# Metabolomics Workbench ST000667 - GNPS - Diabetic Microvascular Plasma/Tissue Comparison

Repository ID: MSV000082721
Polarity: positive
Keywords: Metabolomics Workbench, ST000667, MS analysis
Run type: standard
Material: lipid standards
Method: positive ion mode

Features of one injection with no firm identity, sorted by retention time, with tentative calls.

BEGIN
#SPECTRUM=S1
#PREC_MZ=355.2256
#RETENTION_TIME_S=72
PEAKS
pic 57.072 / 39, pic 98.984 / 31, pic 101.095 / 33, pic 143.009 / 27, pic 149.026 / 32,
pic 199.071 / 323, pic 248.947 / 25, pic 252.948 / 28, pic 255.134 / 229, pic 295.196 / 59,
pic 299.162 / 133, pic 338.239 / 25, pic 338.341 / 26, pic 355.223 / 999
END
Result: Precursor loses C4H8 to 299.162. Formula candidates: C16H36O6P+ 0.11. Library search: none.

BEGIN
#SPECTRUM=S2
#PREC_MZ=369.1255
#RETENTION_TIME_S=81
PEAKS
pic 105.007 / 19, pic 119.087 / 15, pic 152.061 / 54, pic 152.077 / 23, pic 153.073 / 26,
pic 168.057 / 18, pic 215.023 / 157, pic 221.002 / 55, pic 228.087 / 42, pic 233.036 / 53 = C12H10O3P+,
pic 251.045 / 58 = C12H12O4P+, pic 291.050 / 16, pic 327.077 / 999 = C18H16O4P+ (C3H6 lost), pic 369.126 / 661 = C21H22O4P+ (precursor)
END
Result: [M+H]+ of C21H21O4P; a weak lead is diphenyl (4-propan-2-ylphenyl) phosphate, CC(C)c1ccc(OP(=O)(Oc2ccccc2)Oc2ccccc2)cc1 or something close to it. Likely class: Organic phosphoric acids and derivatives. (p = 0.50).
Possible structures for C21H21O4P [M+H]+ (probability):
2-Isopropylphenyl diphenyl phosphate, CC(C)c1ccccc1OP(=O)(Oc1ccccc1)Oc1ccccc1 0.30
diphenyl (4-propan-2-ylphenyl) phosphate, CC(C)c1ccc(OP(=O)(Oc2ccccc2)Oc2ccccc2)cc1 0.19
diphenyl (3-propan-2-ylphenyl) phosphate, CC(C)c1cccc(OP(=O)(Oc2ccccc2)Oc2ccccc2)c1 0.03
none of these 0.48

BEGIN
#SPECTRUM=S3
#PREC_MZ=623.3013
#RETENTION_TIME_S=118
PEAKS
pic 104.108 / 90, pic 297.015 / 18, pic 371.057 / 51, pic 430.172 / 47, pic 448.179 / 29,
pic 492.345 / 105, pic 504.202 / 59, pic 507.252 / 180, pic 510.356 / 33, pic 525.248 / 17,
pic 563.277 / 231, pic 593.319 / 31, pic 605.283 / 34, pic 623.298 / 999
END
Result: Precursor loses C2H4O2 to 563.277. Fragments with one fitting formula: 104.108 C5H14NO+. Often a marker: 104.108 (choline); isomers are possible. Formula: undetermined. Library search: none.

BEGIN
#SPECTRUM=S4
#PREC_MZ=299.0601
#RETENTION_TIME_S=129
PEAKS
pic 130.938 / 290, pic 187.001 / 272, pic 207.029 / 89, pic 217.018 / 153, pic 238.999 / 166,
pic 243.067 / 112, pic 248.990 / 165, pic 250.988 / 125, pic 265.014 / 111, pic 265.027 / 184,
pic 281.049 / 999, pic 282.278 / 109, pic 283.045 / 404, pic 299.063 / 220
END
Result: Reads as siloxane background ion. (p = 0.95)

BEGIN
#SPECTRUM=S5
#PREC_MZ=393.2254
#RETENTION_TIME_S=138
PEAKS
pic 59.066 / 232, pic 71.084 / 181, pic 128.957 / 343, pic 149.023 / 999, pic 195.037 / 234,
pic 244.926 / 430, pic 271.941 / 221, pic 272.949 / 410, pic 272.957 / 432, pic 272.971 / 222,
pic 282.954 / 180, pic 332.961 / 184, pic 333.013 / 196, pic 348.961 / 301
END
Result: Fragments with one fitting formula: 71.084 C5H11+. Formula: undetermined. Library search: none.

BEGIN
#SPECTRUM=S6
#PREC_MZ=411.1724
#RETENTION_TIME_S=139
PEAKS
pic 149.024 / 70, pic 150.026 / 45, pic 152.066 / 34, pic 153.071 / 47, pic 217.018 / 557,
pic 232.983 / 48, pic 250.999 / 37, pic 293.002 / 45, pic 327.077 / 999 = C18H16O4P+ (C6H12 lost), pic 349.010 / 35,
pic 355.202 / 75, pic 369.124 / 686 = C21H22O4P+ (C3H6 lost), pic 394.237 / 53, pic 411.171 / 814 = C24H28O4P+ (precursor)
END
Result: Tentative composition C24H28O4P+. (p = 0.70).
Possible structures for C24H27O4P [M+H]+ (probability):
Bis(2-isopropylphenyl) phenyl phosphate, CC(C)c1ccccc1OP(=O)(Oc1ccccc1)Oc1ccccc1C(C)C 0.18
phenyl bis(4-propan-2-ylphenyl) phosphate, CC(C)c1ccc(OP(=O)(Oc2ccccc2)Oc2ccc(C(C)C)cc2)cc1 0.04
[3,4-di(propan-2-yl)phenyl] diphenyl phosphate, CC(C)c1ccc(OP(=O)(Oc2ccccc2)Oc2ccccc2)cc1C(C)C 0.03
none of these 0.75

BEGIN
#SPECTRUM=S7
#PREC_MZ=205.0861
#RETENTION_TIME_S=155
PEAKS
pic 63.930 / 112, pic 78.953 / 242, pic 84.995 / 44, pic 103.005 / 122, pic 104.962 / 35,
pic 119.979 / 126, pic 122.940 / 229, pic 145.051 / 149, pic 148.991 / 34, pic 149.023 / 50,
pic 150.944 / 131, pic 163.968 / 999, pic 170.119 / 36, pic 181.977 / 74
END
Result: Reads as inorganic or metal-containing ion. (p = 0.80)

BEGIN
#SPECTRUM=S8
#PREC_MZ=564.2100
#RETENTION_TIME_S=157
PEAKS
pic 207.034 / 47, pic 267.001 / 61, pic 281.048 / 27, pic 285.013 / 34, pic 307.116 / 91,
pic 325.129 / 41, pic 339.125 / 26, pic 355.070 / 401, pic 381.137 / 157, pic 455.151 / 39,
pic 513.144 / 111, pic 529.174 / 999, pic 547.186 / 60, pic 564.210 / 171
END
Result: Reads as siloxane background ion. (p = 0.95)

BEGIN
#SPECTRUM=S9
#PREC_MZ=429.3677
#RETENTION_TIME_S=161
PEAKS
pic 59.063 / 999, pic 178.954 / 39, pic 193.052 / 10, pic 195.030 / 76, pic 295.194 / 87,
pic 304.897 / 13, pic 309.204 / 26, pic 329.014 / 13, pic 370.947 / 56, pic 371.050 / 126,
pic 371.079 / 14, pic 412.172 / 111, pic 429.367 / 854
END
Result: Composition C24H49N2O4+; not identified further. This ion alone may not settle the call.

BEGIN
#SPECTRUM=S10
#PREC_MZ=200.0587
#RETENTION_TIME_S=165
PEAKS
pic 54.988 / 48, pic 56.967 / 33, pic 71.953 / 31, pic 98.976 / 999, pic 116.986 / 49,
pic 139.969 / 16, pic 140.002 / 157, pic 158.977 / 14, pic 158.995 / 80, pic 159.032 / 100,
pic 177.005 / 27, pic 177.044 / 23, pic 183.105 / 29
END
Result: Probably not a sample metabolite as such: calcium adduct ion, CaC7H14NO3+. (p = 0.58)

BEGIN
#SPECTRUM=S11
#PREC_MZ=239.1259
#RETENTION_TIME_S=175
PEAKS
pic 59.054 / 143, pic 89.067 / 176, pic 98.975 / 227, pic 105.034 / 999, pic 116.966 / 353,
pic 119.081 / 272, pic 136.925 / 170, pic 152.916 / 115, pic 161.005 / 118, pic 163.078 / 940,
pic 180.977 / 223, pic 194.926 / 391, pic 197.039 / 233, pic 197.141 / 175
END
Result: Tentative composition C13H19O4+. This scan alone may not settle the call.

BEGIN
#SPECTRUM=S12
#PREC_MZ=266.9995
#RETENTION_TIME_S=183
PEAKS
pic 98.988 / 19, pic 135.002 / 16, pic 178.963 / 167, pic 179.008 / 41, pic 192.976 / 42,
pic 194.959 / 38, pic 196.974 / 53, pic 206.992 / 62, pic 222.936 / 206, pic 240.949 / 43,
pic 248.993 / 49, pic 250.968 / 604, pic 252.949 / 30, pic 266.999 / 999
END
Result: Reads as inorganic or metal-containing ion. (p = 0.80)

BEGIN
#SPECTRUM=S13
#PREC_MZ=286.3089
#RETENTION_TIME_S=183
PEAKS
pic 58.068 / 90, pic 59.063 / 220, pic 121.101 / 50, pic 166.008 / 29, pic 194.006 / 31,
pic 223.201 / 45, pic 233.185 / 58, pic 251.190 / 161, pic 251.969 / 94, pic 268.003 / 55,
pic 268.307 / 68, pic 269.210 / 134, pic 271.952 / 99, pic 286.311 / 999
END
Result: Formula: undetermined. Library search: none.

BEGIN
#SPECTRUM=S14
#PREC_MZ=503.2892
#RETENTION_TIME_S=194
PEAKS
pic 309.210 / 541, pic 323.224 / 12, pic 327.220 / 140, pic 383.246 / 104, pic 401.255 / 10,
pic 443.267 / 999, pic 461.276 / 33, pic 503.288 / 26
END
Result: Precursor loses C2H4O2 to 443.267. Formula candidates: C22H49O8P2+ 0.13; C31H39N2O4+ 0.11. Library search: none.

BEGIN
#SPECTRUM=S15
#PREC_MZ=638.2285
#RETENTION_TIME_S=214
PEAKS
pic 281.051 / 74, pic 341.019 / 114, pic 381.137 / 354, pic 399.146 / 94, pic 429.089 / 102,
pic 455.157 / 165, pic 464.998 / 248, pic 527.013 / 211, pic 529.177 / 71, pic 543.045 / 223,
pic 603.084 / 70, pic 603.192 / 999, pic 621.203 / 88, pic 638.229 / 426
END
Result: Precursor loses H2O + NH3 to 603.192. Formula candidates: C26H40NO17+ 0.23. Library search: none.

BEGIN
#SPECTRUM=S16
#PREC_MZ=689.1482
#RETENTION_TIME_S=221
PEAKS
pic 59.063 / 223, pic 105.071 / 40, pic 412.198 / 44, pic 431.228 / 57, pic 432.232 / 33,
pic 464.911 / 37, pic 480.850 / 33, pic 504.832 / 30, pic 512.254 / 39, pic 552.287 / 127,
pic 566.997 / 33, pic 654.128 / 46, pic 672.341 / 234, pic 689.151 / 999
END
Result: Fragments with one fitting formula: 105.071 C8H9+. Formula: undetermined. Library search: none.

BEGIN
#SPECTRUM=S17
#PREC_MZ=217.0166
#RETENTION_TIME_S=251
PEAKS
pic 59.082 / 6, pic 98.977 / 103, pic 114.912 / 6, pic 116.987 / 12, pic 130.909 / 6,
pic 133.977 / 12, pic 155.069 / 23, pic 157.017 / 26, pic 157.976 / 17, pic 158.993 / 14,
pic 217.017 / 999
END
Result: Reads as metal adduct ion. (p = 0.62)

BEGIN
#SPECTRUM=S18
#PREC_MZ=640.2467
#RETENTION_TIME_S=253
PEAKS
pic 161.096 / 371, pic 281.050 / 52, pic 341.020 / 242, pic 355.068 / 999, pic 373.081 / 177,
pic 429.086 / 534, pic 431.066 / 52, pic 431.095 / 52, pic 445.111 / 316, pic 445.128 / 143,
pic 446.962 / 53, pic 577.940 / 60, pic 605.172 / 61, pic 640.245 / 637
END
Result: Reads as siloxane background ion. (p = 0.95)

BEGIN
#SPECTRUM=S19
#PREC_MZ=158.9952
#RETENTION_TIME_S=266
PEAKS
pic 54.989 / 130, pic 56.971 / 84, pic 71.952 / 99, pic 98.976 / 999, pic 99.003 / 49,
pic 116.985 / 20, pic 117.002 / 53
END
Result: Reads as inorganic or metal-containing ion. (p = 0.80)

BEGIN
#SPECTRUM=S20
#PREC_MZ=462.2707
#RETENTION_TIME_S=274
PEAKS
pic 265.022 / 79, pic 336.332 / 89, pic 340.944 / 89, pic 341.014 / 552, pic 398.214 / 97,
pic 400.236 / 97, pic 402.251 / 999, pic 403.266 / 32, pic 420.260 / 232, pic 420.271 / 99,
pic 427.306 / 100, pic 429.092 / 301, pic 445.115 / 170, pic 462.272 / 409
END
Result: Precursor loses C2H2O to 420.260, C2H4O2 to 402.251. Formula: undetermined. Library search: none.

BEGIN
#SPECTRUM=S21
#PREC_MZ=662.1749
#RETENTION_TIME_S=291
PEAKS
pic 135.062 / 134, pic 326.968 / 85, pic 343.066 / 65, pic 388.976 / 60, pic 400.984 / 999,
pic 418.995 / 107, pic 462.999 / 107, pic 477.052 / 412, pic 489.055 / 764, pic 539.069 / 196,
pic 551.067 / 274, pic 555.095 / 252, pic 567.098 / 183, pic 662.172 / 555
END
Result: Formula candidates: C30H32NO16+ 0.11. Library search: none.

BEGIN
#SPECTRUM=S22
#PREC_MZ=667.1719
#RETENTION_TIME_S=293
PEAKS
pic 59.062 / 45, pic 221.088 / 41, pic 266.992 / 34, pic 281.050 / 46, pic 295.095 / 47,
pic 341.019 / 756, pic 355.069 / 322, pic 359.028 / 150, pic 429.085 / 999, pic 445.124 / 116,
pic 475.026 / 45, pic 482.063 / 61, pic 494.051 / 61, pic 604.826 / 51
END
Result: Reads as siloxane background ion. (p = 0.95)

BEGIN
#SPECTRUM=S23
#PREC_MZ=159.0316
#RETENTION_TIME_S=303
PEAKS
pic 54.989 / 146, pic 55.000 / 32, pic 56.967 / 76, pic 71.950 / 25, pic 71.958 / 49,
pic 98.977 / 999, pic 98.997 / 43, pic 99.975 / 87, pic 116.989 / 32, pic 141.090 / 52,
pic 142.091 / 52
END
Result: Reads as inorganic or metal-containing ion. (p = 0.80)

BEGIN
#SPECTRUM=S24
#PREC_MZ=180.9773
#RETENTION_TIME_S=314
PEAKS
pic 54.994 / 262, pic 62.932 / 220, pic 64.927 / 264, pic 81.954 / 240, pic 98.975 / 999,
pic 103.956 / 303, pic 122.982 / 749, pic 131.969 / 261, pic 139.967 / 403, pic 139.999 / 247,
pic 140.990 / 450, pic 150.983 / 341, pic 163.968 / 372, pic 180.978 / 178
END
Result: Reads as inorganic or metal-containing ion. (p = 0.80)

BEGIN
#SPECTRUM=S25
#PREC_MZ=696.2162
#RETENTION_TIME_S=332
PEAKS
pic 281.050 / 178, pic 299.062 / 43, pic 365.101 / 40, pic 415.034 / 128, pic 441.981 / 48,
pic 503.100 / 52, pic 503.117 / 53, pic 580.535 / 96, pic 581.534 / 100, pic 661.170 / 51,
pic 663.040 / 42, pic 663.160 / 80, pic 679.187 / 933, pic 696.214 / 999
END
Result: Precursor loses NH3 to 679.187. Formula candidates: C31H38NO17+ 0.27; C37H34N3O11+ 0.13. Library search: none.

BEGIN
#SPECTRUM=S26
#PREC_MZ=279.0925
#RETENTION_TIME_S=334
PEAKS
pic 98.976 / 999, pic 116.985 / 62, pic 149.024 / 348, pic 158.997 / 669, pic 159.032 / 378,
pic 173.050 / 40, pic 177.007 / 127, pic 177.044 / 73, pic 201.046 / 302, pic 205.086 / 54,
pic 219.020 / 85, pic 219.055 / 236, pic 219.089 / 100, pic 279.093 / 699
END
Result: Composition C18H16OP+; not identified further. Much of the strong signal is not assigned to this ion.

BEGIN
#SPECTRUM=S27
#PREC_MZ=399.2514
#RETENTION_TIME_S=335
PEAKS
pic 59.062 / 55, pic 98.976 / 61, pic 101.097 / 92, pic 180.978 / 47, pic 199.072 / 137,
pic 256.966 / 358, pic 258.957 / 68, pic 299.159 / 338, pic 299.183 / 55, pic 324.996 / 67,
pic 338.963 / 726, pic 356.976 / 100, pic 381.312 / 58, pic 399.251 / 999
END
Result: Composition C18H40O7P+; not identified further.

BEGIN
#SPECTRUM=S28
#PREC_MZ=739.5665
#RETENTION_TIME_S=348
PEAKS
pic 59.063 / 57, pic 69.051 / 6, pic 146.984 / 17 = C4H4O4P+, pic 195.033 / 13, pic 402.974 / 6,
pic 402.994 / 6, pic 553.065 / 14, pic 554.052 / 13, pic 556.505 / 200, pic 565.089 / 16,
pic 566.077 / 45, pic 680.500 / 94 = C37H72NNaO6P+ (C3H9N lost), pic 708.736 / 5, pic 739.570 / 999 = C40H81N2NaO6P+ (precursor)
END
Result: C40H81N2NaO6P+; most likely C40H81N2O6P as [M+Na]+. No structure assigned. (p = 0.81)

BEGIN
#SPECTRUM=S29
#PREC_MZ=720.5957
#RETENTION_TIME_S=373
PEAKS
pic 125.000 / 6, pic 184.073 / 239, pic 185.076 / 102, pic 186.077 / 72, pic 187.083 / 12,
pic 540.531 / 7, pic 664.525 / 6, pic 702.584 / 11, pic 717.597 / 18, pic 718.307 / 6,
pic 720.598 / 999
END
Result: Formula candidates: C39H83N3O6P+ 0.20. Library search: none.
